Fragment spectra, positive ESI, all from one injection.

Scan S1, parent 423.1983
(54.058 69) / (88.060 64) / (123.042 102) <C5H8NaO2+> / (139.041 61) / (144.080 73) / (147.045 65) <C9H7O2+> / (163.065 68) / (180.074 62) / (185.028 59) <C4H9O8+> / (187.073 62) <C10H12NaO2+> / (207.065 64) <C11H11O4+> / (223.032 62) / (223.094 1000) <C10H16NaO4+> / (224.102 167) / (225.109 644) <C10H18NaO4+ (C10H14O4 lost)> / (226.113 83) / (295.137 75) <C12H23O8+ (C8H9Na lost)> / (381.164 65)
Assignment: Ion formula probably C20H32NaO8+. This scan alone may not settle the call. (p = 0.63). RT 2.4 min.

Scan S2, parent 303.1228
(94.042 273) <C6H6O+•> / (94.059 63) / (122.036 609) <C7H6O2+•> / (131.085 41) <C10H11+ (C7H8O5 lost)> / (135.041 59) / (137.060 1000) <C8H9O2+ (C9H10O3 lost)> / (138.062 104) / (141.079 64) / (152.061 132) <C12H8+•> / (153.071 219) <C12H9+ (C5H10O5 lost)> / (154.077 55) / (165.069 48) <C13H9+ (C4H10O5 lost)> / (169.066 84) / (181.062 265) / (182.068 42) / (197.061 49) / (210.072 47) / (213.088 45)
Assignment: Likely formula C17H18O5 ([M+H]+, ion C17H19O5+). (p = 0.85). RT 2.6 min.

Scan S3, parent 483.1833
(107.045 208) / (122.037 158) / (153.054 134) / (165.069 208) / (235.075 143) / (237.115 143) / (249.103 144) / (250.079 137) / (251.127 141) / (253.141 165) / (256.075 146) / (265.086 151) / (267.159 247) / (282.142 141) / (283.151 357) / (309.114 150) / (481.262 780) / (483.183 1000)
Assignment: Unknown. RT 2.9 min.

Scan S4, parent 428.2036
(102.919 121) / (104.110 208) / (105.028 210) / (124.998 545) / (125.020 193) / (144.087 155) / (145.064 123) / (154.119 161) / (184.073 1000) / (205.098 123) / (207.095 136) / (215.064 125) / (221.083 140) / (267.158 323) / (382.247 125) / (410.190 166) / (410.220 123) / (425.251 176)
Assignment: Candidate ion formulas, none certain: C19H30N3O8+ (score 0.18, explains 60%). RT 3.0 min.

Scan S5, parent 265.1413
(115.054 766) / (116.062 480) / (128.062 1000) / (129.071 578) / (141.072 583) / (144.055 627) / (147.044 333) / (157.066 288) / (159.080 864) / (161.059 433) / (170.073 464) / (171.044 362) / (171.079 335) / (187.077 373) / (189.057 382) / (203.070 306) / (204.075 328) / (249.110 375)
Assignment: Not annotated. RT 3.1 min.

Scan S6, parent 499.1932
(151.039 102) <C8H7O3+> / (153.024 56) / (175.171 53) / (180.023 51) / (185.082 75) <C9H13O4+> / (237.092 50) <C16H13O2+> / (265.155 53) <C17H22NaO+> / (267.159 86) <C15H23O4+> / (269.092 70) / (271.087 50) / (293.140 48) <C16H21O5+> / (295.152 52) <C14H24NaO5+> / (323.148 154) / (325.153 55) / (337.141 100) <C19H22NaO4+ (C6H10O5 lost)> / (496.274 84) / (497.185 53) / (499.192 1000) <C25H32NaO9+ (precursor)>
Assignment: Ion formula probably C25H32NaO9+. Another ion of the same compound would help confirm this. (p = 0.60). RT 3.1 min.

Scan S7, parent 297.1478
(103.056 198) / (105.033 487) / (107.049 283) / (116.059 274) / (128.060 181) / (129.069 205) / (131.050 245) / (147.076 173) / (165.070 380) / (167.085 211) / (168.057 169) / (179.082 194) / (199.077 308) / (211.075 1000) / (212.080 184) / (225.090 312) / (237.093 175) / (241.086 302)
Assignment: Likely formula C19H20O3 ([M+H]+, ion C19H21O3+). RT 3.1 min.

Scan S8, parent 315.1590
(103.052 132) / (105.032 135) / (115.054 104) <C9H7+> / (116.058 93) / (149.058 98) / (151.047 125) / (153.070 105) <C12H9+ (C7H14O4 lost)> / (165.072 105) / (166.075 138) / (168.054 98) / (194.073 87) / (199.075 308) <C13H11O2+ (C6H12O2 lost)> / (211.074 1000) <C14H11O2+ (C5H12O2 lost)> / (212.077 188) / (225.092 237) / (237.092 262) <C16H13O2+ (C3H10O2 lost)> / (241.085 171) <C15H13O3+ (C4H10O lost)> / (279.135 179)
Assignment: Likely formula C19H22O4 ([M+H]+, ion C19H23O4+). This scan alone may not settle the call. (p = 0.77). RT 3.1 min.

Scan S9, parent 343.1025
(95.048 139) / (97.028 84) <C5H5O2+> / (105.035 71) / (110.036 67) / (110.059 63) / (123.008 183) / (125.024 124) <C6H5O3+> / (138.028 123) / (140.048 124) / (154.089 72) / (181.050 1000) <C9H9O4+ (C6H10O5 lost)> / (183.062 68) / (202.078 93) / (205.073 58) / (211.076 63) <C14H11O2+ (CH8O7 lost)> / (226.076 74) / (238.194 58) / (341.191 107)
Assignment: Ion formula probably C15H19O9+. (p = 0.85). RT 3.1 min.

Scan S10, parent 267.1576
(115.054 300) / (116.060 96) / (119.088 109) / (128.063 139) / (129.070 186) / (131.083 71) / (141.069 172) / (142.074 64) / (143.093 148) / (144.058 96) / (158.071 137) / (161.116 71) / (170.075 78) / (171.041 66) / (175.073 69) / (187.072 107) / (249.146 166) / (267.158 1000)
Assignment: Ion formula probably C15H23O4+. This scan alone may not settle the call. RT 3.2 min.

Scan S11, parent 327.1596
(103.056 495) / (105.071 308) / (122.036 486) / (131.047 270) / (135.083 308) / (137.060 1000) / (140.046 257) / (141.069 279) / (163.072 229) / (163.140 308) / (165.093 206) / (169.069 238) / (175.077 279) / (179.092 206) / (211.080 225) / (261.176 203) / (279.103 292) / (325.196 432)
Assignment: Ion formula C20H23O4+; adduct and structure open. This scan alone may not settle the call. Some main peaks are unassigned, so the spectrum may be mixed. RT 3.3 min.

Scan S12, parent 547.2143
(138.060 94) / (171.101 114) <C9H15O3+> / (192.045 90) / (223.125 97) / (253.109 117) / (267.156 427) <C13H24NaO4+> / (268.163 114) / (283.110 205) / (283.146 204) / (285.133 1000) <C14H21O6+> / (286.135 353) / (290.106 137) / (291.105 107) <C10H20NaO8+> / (307.151 265) <C15H24NaO5+> / (321.131 122) <C15H22NaO6+> / (337.165 119) <C18H25O6+> / (351.179 106) / (547.218 234) <C26H36NaO11+ (precursor)>
Assignment: Ion formula probably C26H36NaO11+. Another ion of the same compound would help confirm this. (p = 0.70). RT 3.3 min.

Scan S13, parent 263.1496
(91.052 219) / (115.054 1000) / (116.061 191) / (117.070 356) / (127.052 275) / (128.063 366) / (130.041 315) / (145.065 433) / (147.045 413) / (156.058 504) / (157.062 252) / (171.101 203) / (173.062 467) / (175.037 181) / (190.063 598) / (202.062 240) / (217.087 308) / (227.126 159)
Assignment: Small ions: 115.054 C9H7+. RT 3.3 min.

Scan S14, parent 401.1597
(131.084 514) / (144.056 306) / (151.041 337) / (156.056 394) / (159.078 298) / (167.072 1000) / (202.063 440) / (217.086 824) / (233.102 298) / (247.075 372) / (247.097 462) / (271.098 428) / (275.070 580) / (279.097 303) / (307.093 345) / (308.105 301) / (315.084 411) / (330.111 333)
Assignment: Ion formula probably C22H25O7+. RT 3.3 min.

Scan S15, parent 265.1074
(91.055 133) / (102.046 459) <C8H6+•> / (103.054 185) <C8H7+ (C6H10O5 lost)> / (115.055 1000) <C9H7+ (C5H10O5 lost)> / (116.062 156) <C9H8+•> / (117.071 324) / (127.055 443) <C10H7+ (C4H10O5 lost)> / (128.062 500) <C10H8+•> / (130.039 143) / (145.064 544) <C10H9O+ (C4H8O4 lost)> / (147.042 322) / (155.060 181) / (156.058 363) <C11H8O+•> / (160.048 295) / (173.059 365) <C11H9O2+ (C3H8O3 lost)> / (175.036 208) / (190.062 666) <C11H10O3+•> / (217.085 186) <C13H13O3+ (CH4O2 lost)>
Assignment: Likely formula C14H16O5 ([M+H]+, ion C14H17O5+). (p = 0.76). RT 3.3 min.
Ranked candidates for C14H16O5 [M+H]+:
10% COC(=O)C=CC=Cc1cc(OC)c(O)c(OC)c1
90% none of these

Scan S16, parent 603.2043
(137.060 111) <C8H9O2+> / (154.059 162) / (181.050 263) <C9H9O4+> / (185.041 246) <C6H10NaO5+> / (197.078 98) <C8H14NaO4+> / (255.089 111) / (283.150 92) <C13H24NaO5+> / (307.149 230) <C24H19+> / (309.091 95) <C22H13O2+> / (319.116 106) / (321.135 85) <C17H21O6+> / (323.142 86) / (331.117 121) / (341.157 176) <C15H26NaO7+> / (343.160 108) <C13H27O10+> / (440.146 135) <C22H25NaO8+•> / (441.153 267) <C22H26NaO8+ (C6H10O5 lost)> / (603.204 1000) <C28H36NaO13+ (precursor)>
Assignment: Ion formula probably C28H36NaO13+. (p = 0.83). RT 3.3 min.

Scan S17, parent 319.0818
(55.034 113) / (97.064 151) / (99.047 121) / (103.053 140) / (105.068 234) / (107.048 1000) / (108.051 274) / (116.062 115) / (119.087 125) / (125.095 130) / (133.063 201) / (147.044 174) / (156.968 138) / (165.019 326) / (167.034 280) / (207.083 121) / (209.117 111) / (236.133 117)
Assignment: Ion formula C16H15O7+; adduct and structure open. This scan alone may not settle the call. Some main peaks are unassigned, so the spectrum may be mixed. RT 3.4 min.

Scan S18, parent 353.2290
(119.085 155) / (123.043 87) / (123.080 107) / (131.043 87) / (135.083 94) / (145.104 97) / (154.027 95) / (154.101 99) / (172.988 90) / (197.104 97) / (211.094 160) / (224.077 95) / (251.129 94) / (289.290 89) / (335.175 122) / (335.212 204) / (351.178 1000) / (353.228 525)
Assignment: Small ions: 119.085 C9H11+. RT 3.5 min.

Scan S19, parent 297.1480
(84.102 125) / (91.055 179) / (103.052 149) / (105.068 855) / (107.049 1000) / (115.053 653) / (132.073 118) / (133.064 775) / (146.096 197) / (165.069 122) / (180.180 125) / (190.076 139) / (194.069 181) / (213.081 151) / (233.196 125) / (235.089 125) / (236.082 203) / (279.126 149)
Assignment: Ion formula probably C19H21O3+. This scan alone may not settle the call. Some main peaks are unassigned, so the spectrum may be mixed. RT 3.5 min.

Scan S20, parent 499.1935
(125.059 108) <C7H9O2+> / (137.059 122) <C8H9O2+> / (151.040 1000) <C8H7O3+> / (152.043 172) / (153.054 242) <C8H9O3+> / (177.015 99) <C7H6NaO4+> / (181.047 107) <C7H10NaO4+> / (185.084 167) / (253.073 97) / (271.092 95) / (277.087 91) / (295.081 87) <C14H15O7+> / (315.156 89) <C17H24NaO4+ (C8H8O5 lost)> / (317.206 76) / (321.171 135) <C18H25O5+ (C7H7NaO4 lost)> / (381.188 80) / (497.180 120) / (499.196 516) <C25H32NaO9+ (precursor)>
Assignment: Likely formula C25H32O9 ([M+Na]+, ion C25H32NaO9+). Another ion of the same compound would help confirm this. (p = 0.76). RT 3.5 min.

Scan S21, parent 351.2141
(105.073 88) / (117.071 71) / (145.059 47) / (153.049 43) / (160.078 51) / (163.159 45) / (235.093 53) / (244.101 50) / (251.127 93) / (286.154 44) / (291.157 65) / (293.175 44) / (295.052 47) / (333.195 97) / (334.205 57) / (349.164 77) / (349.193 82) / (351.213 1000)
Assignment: Ion formula probably C18H32NaO5+. This spectrum alone may not be enough to confirm it. RT 3.6 min.

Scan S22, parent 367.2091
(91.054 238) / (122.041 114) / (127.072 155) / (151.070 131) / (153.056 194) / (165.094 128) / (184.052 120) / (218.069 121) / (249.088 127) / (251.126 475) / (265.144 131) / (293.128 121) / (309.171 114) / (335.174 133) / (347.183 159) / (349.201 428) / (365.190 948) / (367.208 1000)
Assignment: Small ions: 91.054 C7H7+. RT 3.6 min.

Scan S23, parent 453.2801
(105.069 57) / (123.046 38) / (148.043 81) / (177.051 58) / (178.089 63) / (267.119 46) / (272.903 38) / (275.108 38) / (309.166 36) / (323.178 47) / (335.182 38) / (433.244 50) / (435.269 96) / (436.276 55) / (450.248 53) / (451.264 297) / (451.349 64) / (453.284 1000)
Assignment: Mass differences fit H2O to 435.269. Small ions: 105.069 C8H9+. RT 3.6 min.

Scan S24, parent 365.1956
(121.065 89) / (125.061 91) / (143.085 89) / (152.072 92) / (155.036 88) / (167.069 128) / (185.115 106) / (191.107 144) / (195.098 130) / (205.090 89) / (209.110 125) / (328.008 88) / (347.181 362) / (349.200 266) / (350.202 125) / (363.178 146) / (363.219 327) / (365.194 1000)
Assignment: Ion formula probably C20H29O6+. RT 3.7 min.

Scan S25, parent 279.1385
(105.032 230) / (107.048 465) <C7H7O+ (C12H12O lost)> / (115.054 960) <C9H7+ (C10H12O2 lost)> / (116.059 210) / (117.068 286) / (128.062 539) <C10H8+•> / (129.068 255) / (135.075 192) / (141.070 242) <C11H9+ (C8H10O2 lost)> / (152.064 230) / (153.070 204) <C12H9+ (C7H10O2 lost)> / (165.071 233) <C13H9+ (C6H10O2 lost)> / (191.082 297) / (194.071 206) <C14H10O+•> / (203.083 228) / (211.076 1000) <C14H11O2+ (C5H8 lost)> / (225.089 373) / (237.091 327) <C16H13O2+ (C3H6 lost)>
Assignment: Likely formula C19H18O2 ([M+H]+, ion C19H19O2+). (p = 0.76). RT 3.7 min.
Ranked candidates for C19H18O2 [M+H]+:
10% Oc1ccc2cc1Oc1ccc(cc1)CCC=CC=CC2
90% none of these

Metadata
Organism listed for the study: Homo sapiens
Mass spectrometer: maXis
Study design: Swab samples were collected from a laptop surface and analysed by LC-MS/MS to profile surface chemistry.
Preparation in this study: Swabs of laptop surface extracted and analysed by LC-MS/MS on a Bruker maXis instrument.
Setting: laptop surface
Material: laptop surface swab
Dataset: laptop v3
Accession: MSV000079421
